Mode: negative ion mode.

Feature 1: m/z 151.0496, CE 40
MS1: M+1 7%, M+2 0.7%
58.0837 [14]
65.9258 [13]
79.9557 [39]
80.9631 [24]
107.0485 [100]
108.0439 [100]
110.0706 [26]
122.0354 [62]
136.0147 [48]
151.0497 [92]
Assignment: Losses from the precursor: HNCO to 108.0439. Fragments with one fitting formula: 122.0354 C5H4N3O-. tR 2.7 min.

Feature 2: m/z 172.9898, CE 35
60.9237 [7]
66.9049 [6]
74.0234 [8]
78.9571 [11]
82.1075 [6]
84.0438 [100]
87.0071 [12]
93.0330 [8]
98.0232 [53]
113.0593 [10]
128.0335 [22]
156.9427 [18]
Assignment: Ion formula C6H5O4S-; adduct and structure open. This scan alone may not settle the call. Some main peaks are unassigned, so the spectrum may be mixed. The spectrum may be mixed. tR 3.1 min.

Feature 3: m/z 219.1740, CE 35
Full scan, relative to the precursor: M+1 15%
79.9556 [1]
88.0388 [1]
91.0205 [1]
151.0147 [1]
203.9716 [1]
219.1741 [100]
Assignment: Ion formula probably C15H23O-. tR 3.3 min.

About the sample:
Organism: Mus musculus
MS platform: Thermo Q Exactive Orbitrap
Sample metadata: material: maternal serum; genotype: Akita diabetic dam; time: embryonic day 18; treatment: 13C-glucose infusion of dam for 3 hours; health: diabetic pregnancy (hyperglycemic); chromatography: HILIC; SeQuant ZIC-HILIC (150 x 2.1mm,5um)
Data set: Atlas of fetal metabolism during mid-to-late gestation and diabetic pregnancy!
